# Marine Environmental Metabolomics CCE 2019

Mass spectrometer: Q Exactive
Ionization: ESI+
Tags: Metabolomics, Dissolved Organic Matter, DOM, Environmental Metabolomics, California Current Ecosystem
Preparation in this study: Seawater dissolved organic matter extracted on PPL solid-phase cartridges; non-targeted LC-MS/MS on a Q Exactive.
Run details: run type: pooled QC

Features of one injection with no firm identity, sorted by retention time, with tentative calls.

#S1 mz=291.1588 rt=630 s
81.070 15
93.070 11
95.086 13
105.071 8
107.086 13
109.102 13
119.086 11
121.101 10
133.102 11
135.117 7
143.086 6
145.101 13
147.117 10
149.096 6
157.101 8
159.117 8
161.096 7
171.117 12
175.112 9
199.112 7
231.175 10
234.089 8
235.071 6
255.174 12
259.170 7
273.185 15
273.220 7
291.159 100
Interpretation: Tentative composition C17H23O4+. (p = 0.87).
Peak formulas, by exact mass: m/z 81.070 C6H9+; m/z 93.070 C7H9+ loss of C10H14O4; m/z 95.086 C7H11+ loss of C10H12O4; m/z 105.071 C8H9+ loss of C9H14O4; m/z 107.086 C8H11+ loss of C9H12O4; m/z 109.102 C8H13+ loss of C9H10O4; m/z 119.086 C9H11+ loss of C8H12O4; m/z 121.101 C9H13+ loss of C8H10O4; m/z 135.117 C10H15+ loss of C7H8O4; m/z 143.086 C11H11+ loss of C6H12O4; m/z 147.117 C11H15+ loss of C6H8O4; m/z 149.096 C10H13O+ loss of C7H10O3; m/z 157.101 C12H13+ loss of C5H10O4; m/z 159.117 C12H15+ loss of C5H8O4; m/z 161.096 C11H13O+ loss of C6H10O3; m/z 171.117 C13H15+ loss of C4H8O4; m/z 175.112 C12H15O+ loss of C5H8O3; m/z 199.112 C14H15O+ loss of C3H8O3; m/z 234.089 C13H14O4+•; m/z 291.159 precursor

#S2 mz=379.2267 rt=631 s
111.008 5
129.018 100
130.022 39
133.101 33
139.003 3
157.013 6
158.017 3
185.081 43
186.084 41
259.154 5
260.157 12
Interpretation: Composition C25H31O3+; not identified further. A better scan would help confirm this. Some main peaks are unassigned, so the spectrum may be mixed.

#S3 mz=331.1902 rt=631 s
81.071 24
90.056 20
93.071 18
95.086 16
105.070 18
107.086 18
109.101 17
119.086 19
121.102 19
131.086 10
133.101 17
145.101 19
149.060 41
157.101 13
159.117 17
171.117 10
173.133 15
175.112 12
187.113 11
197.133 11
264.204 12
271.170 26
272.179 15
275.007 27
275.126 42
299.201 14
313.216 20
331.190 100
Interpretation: Tentative composition C20H27O4+. (p = 0.77).
Peak formulas, by exact mass: m/z 81.071 C6H9+; m/z 93.071 C7H9+; m/z 95.086 C7H11+; m/z 105.070 C8H9+; m/z 107.086 C8H11+; m/z 109.101 C8H13+; m/z 119.086 C9H11+; m/z 121.102 C9H13+; m/z 131.086 C10H11+; m/z 149.060 C9H9O2+ loss of C11H18O2; m/z 157.101 C12H13+ loss of C8H14O4; m/z 159.117 C12H15+ loss of C8H12O4; m/z 171.117 C13H15+ loss of C7H12O4; m/z 173.133 C13H17+ loss of C7H10O4; m/z 175.112 C12H15O+ loss of C8H12O3; m/z 187.113 C13H15O+ loss of C7H12O3; m/z 197.133 C15H17+ loss of C5H10O4; m/z 271.170 C18H23O2+ loss of C2H4O2; m/z 272.179 C18H24O2+•; m/z 331.190 precursor

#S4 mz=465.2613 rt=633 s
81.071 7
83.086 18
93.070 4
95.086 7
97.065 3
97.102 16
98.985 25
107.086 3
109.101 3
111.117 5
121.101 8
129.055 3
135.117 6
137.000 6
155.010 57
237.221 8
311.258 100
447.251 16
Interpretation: Tentative composition C22H42O8P+. Likely class: Glycerophospholipids. (p = 0.81).
Peak formulas, by exact mass: m/z 81.071 C6H9+; m/z 83.086 C6H11+; m/z 95.086 C7H11+; m/z 97.102 C7H13+; m/z 98.985 H4O4P+; m/z 111.117 C8H15+; m/z 121.101 C9H13+; m/z 135.117 C10H15+; m/z 137.000 C3H6O4P+; m/z 155.010 C3H8O5P+; m/z 237.221 C16H29O+; m/z 447.251 C22H40O7P+ loss of H2O

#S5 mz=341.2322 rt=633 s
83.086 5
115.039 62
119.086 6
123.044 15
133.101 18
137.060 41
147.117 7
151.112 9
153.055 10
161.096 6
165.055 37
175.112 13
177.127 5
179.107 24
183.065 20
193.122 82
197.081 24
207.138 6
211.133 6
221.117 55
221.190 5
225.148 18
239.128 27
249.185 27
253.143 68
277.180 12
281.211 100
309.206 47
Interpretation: C19H33O5+; most likely C19H32O5 as [M+H]+. No structure assigned. (p = 0.90).
Peak formulas, by exact mass: m/z 83.086 C6H11+; m/z 115.039 C5H7O3+; m/z 119.086 C9H11+; m/z 123.044 C7H7O2+; m/z 137.060 C8H9O2+; m/z 147.117 C11H15+ loss of C8H18O5; m/z 151.112 C10H15O+ loss of C9H18O4; m/z 153.055 C8H9O3+ loss of C11H24O2; m/z 161.096 C11H13O+ loss of C8H20O4; m/z 165.055 C9H9O3+ loss of C10H24O2; m/z 175.112 C12H15O+ loss of C7H18O4; m/z 177.127 C12H17O+ loss of C7H16O4; m/z 179.107 C11H15O2+ loss of C8H18O3; m/z 183.065 C9H11O4+ loss of C10H22O; m/z 193.122 C12H17O2+ loss of C7H16O3; m/z 197.081 C10H13O4+ loss of C9H20O; m/z 211.133 C12H19O3+ loss of C7H14O2; m/z 225.148 C13H21O3+ loss of C6H12O2; m/z 249.185 C16H25O2+ loss of C3H8O3

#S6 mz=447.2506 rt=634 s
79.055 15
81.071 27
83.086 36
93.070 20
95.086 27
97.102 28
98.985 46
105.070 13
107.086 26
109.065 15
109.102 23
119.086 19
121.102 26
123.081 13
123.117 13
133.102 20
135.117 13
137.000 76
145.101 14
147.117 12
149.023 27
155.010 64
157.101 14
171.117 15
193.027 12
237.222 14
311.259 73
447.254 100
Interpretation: Tentative composition C22H40O7P+. (p = 0.78).
Peak formulas, by exact mass: m/z 79.055 C6H7+; m/z 81.071 C6H9+; m/z 83.086 C6H11+; m/z 93.070 C7H9+; m/z 95.086 C7H11+; m/z 97.102 C7H13+; m/z 98.985 H4O4P+; m/z 105.070 C8H9+; m/z 107.086 C8H11+; m/z 109.065 C7H9O+; m/z 109.102 C8H13+; m/z 119.086 C9H11+; m/z 121.102 C9H13+; m/z 123.081 C8H11O+; m/z 123.117 C9H15+; m/z 135.117 C10H15+; m/z 137.000 C3H6O4P+; m/z 147.117 C11H15+; m/z 149.023 C8H5O3+; m/z 155.010 C3H8O5P+; m/z 157.101 C12H13+; m/z 171.117 C13H15+; m/z 193.027 C6H10O5P+; m/z 237.222 C16H29O+; m/z 311.259 C19H35O3+ loss of C3H5O4P; m/z 447.254 precursor

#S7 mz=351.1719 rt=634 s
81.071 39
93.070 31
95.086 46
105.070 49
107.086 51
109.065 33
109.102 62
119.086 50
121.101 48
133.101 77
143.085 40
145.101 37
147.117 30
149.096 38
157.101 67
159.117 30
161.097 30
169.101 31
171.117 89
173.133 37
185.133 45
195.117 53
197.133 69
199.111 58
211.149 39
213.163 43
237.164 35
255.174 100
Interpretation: By mass alone: 171.117 C13H15+, 159.117 C12H15+, 157.101 C12H13+, 149.096 C10H13O+, 147.117 C11H15+, 121.101 C9H13+, 119.086 C9H11+, 109.102 C8H13+, 109.065 C7H9O+, 107.086 C8H11+, 105.070 C8H9+, 95.086 C7H11+, 93.070 C7H9+, 81.071 C6H9+.

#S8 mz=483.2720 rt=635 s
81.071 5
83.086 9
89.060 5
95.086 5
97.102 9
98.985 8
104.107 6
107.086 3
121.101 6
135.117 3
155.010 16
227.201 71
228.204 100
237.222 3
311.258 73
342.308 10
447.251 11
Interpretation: Composition C22H44O9P+; not identified further. (p = 0.98).
Peak formulas, by exact mass: m/z 81.071 C6H9+; m/z 83.086 C6H11+; m/z 89.060 C4H9O2+; m/z 95.086 C7H11+; m/z 97.102 C7H13+; m/z 98.985 H4O4P+; m/z 121.101 C9H13+; m/z 155.010 C3H8O5P+; m/z 227.201 C14H27O2+; m/z 311.258 C19H35O3+ loss of C3H9O6P; m/z 447.251 C22H40O7P+ loss of 2 H2O

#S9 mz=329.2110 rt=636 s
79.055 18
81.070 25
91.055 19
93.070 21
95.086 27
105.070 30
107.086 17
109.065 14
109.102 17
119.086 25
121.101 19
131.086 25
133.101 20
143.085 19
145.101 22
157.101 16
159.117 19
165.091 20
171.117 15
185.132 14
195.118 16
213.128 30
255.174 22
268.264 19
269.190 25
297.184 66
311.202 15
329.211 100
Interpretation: Composition C21H29O3+; not identified further. (p = 1.00).
Peak formulas, by exact mass: m/z 79.055 C6H7+; m/z 81.070 C6H9+; m/z 91.055 C7H7+; m/z 93.070 C7H9+; m/z 95.086 C7H11+; m/z 105.070 C8H9+; m/z 107.086 C8H11+; m/z 109.065 C7H9O+; m/z 109.102 C8H13+; m/z 119.086 C9H11+; m/z 121.101 C9H13+; m/z 131.086 C10H11+ loss of C11H18O3; m/z 143.085 C11H11+ loss of C10H18O3; m/z 157.101 C12H13+ loss of C9H16O3; m/z 159.117 C12H15+ loss of C9H14O3; m/z 165.091 C10H13O2+ loss of C11H16O; m/z 171.117 C13H15+ loss of C8H14O3; m/z 185.132 C14H17+ loss of C7H12O3; m/z 195.118 C15H15+ loss of C6H14O3; m/z 213.128 C15H17O+ loss of C6H12O2; m/z 269.190 C19H25O+ loss of C2H4O2; m/z 311.202 C21H27O2+ loss of H2O; m/z 329.211 precursor

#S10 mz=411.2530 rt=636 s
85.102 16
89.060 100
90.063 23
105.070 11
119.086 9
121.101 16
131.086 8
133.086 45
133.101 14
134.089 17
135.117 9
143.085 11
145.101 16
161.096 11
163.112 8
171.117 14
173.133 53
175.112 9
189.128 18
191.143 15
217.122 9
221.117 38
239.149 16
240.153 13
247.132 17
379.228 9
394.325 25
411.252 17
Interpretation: Composition C26H35O4+; not identified further. A better scan would help confirm this. (p = 0.92).
Peak formulas, by exact mass: m/z 85.102 C6H13+; m/z 105.070 C8H9+; m/z 119.086 C9H11+; m/z 121.101 C9H13+; m/z 131.086 C10H11+; m/z 135.117 C10H15+; m/z 143.085 C11H11+; m/z 161.096 C11H13O+; m/z 163.112 C11H15O+; m/z 171.117 C13H15+; m/z 173.133 C13H17+; m/z 175.112 C12H15O+; m/z 189.128 C13H17O+; m/z 191.143 C13H19O+; m/z 217.122 C14H17O2+ loss of C12H18O2; m/z 221.117 C13H17O3+ loss of C13H18O; m/z 240.153 C17H20O+•; m/z 379.228 C25H31O3+ loss of CH4O; m/z 411.252 precursor

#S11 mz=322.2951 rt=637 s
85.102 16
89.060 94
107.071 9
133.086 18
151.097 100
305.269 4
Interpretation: [M+NH4]+ of C17H36O4; a weak lead is 2-[2-(2-undecoxyethoxy)ethoxy]ethanol, CCCCCCCCCCCOCCOCCOCCO or something close to it. Likely class: Organooxygen compounds. (p = 0.69).
Chance of each structure for C17H36O4 [M+NH4]+: 2-[2-(2-undecoxyethoxy)ethoxy]ethanol, CCCCCCCCCCCOCCOCCOCCO: 69%; 2-[2-[2-(9-methyldecoxy)ethoxy]ethoxy]ethanol, CC(C)CCCCCCCCOCCOCCOCCO: 7%; something else: 24%
Peak formulas, by exact mass: m/z 85.102 C6H13+; m/z 107.071 C4H11O3+; m/z 151.097 C6H15O4+ loss of C11H25N

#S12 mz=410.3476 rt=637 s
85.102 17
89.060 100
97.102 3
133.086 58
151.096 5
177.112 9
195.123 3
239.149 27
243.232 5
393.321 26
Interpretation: [M+NH4]+ of C21H44O6; a weak lead is 2-[2-[2-[2-(2-undecoxyethoxy)ethoxy]ethoxy]ethoxy]ethanol, CCCCCCCCCCCOCCOCCOCCOCCOCCO or something close to it. (p = 0.66).
Chance of each structure for C21H44O6 [M+NH4]+: 2-[2-[2-[2-(2-undecoxyethoxy)ethoxy]ethoxy]ethoxy]ethanol, CCCCCCCCCCCOCCOCCOCCOCCOCCO: 66%; CC(C)CCCCCCCCOCCOCCOCCOCCOCCO: 5%; something else: 29%
Peak formulas, by exact mass: m/z 85.102 C6H13+; m/z 151.096 C6H15O4+; m/z 239.149 C10H23O6+ loss of C11H25N

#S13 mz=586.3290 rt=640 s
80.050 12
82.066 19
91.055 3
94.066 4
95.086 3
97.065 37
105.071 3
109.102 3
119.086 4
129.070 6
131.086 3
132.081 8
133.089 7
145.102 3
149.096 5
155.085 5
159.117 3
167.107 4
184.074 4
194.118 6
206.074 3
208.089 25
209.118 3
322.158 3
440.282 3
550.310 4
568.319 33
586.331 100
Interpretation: Neutral losses: H2O to 568.319, 2 H2O to 550.310. By mass alone: 159.117 C12H15+, 131.086 C10H11+, 129.070 C10H9+, 119.086 C9H11+, 109.102 C8H13+, 105.071 C8H9+, 97.065 C6H9O+, 95.086 C7H11+, 94.066 C6H8N+, 91.055 C7H7+, 82.066 C5H8N+, 80.050 C5H6N+.

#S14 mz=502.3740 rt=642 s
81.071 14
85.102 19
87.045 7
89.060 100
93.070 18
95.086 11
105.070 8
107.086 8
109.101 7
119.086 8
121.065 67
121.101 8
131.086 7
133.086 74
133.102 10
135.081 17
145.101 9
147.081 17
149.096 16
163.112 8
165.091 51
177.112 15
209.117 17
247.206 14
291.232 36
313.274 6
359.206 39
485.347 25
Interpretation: [M+NH4]+ of C27H48O7; a weak lead is CCCCCCCCCc1ccc(OCCOCCOCCOCCOCCOCCO)cc1 or something close to it. (p = 0.51).
Chance of each structure for C27H48O7 [M+NH4]+: CCCCCCC(C)(C)c1ccc(OCCOCCOCCOCCOCCOCCO)cc1: 21%; CCCCCCCCCc1ccc(OCCOCCOCCOCCOCCOCCO)cc1: 14%; something else: 65%
Peak formulas, by exact mass: m/z 81.071 C6H9+; m/z 85.102 C6H13+; m/z 87.045 C4H7O2+; m/z 93.070 C7H9+; m/z 95.086 C7H11+; m/z 105.070 C8H9+; m/z 107.086 C8H11+; m/z 109.101 C8H13+; m/z 119.086 C9H11+; m/z 121.065 C8H9O+; m/z 121.101 C9H13+; m/z 131.086 C10H11+; m/z 135.081 C9H11O+; m/z 147.081 C10H11O+; m/z 149.096 C10H13O+; m/z 163.112 C11H15O+; m/z 165.091 C10H13O2+; m/z 209.117 C12H17O3+; m/z 247.206 C17H27O+

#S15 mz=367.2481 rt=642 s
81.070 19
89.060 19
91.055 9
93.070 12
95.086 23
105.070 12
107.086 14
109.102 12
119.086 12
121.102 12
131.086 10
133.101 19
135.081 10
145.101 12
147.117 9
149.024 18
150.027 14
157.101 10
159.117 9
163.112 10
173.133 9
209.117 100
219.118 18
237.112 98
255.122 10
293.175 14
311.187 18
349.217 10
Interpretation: C21H35O5+; most likely C21H34O5 as [M+H]+. No structure assigned. (p = 0.74).
Peak formulas, by exact mass: m/z 81.070 C6H9+; m/z 91.055 C7H7+; m/z 93.070 C7H9+; m/z 95.086 C7H11+; m/z 105.070 C8H9+; m/z 107.086 C8H11+; m/z 109.102 C8H13+; m/z 119.086 C9H11+; m/z 121.102 C9H13+; m/z 131.086 C10H11+; m/z 135.081 C9H11O+; m/z 147.117 C11H15+; m/z 149.024 C8H5O3+; m/z 157.101 C12H13+; m/z 159.117 C12H15+; m/z 163.112 C11H15O+; m/z 173.133 C13H17+ loss of C8H18O5; m/z 209.117 C12H17O3+ loss of C9H18O2; m/z 293.175 C17H25O4+ loss of C4H10O; m/z 311.187 C17H27O5+ loss of C4H8

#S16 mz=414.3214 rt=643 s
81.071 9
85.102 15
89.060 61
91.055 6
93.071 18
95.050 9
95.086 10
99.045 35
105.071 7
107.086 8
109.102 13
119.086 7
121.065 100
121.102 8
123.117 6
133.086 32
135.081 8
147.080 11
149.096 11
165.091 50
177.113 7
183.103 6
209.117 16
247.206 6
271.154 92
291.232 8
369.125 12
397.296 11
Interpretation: C23H44NO5+; most likely C23H40O5 as [M+NH4]+. No structure assigned. (p = 0.96).
Chance of each structure for C23H40O5 [M+NH4]+: CCCCCCC(C)(C)c1ccc(OCCOCCOCCOCCO)cc1: 30%; something else: 70%
Peak formulas, by exact mass: m/z 81.071 C6H9+; m/z 85.102 C6H13+; m/z 91.055 C7H7+; m/z 93.071 C7H9+; m/z 95.050 C6H7O+; m/z 95.086 C7H11+; m/z 99.045 C5H7O2+; m/z 105.071 C8H9+; m/z 107.086 C8H11+; m/z 109.102 C8H13+; m/z 119.086 C9H11+; m/z 121.065 C8H9O+; m/z 121.102 C9H13+; m/z 123.117 C9H15+; m/z 135.081 C9H11O+; m/z 147.080 C10H11O+; m/z 149.096 C10H13O+; m/z 165.091 C10H13O2+; m/z 183.103 C10H15O3+; m/z 209.117 C12H17O3+; m/z 271.154 C14H23O5+ loss of C9H21N; m/z 397.296 C23H41O5+ loss of NH3

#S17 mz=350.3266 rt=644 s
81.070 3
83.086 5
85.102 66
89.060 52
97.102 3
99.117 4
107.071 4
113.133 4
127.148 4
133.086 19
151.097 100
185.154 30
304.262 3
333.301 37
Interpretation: [M+NH4]+ of C19H40O4; a weak lead is 2-[2-(2-tridecoxyethoxy)ethoxy]ethanol, CCCCCCCCCCCCCOCCOCCOCCO or something close to it. (p = 0.57).
Chance of each structure for C19H40O4 [M+NH4]+: 2-[2-(2-tridecoxyethoxy)ethoxy]ethanol, CCCCCCCCCCCCCOCCOCCOCCO: 57%; something else: 43%
Peak formulas, by exact mass: m/z 83.086 C6H11+; m/z 85.102 C6H13+; m/z 107.071 C4H11O3+; m/z 113.133 C8H17+; m/z 151.097 C6H15O4+ loss of C13H29N; m/z 185.154 C11H21O2+ loss of C8H23NO2; m/z 333.301 C19H41O4+ loss of NH3

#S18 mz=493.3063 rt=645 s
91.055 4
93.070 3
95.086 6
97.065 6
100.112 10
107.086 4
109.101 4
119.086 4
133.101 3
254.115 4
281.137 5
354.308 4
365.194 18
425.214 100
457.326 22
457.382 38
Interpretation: By mass alone: 100.112 C6H14N+, 97.065 C6H9O+, 95.086 C7H11+.

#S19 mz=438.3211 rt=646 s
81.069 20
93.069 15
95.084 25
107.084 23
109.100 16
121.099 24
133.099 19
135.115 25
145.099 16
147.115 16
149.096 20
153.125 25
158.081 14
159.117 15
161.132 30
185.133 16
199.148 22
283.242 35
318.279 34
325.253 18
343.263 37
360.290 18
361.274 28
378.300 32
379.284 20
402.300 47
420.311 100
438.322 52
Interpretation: Composition C25H44NO5+; not identified further.
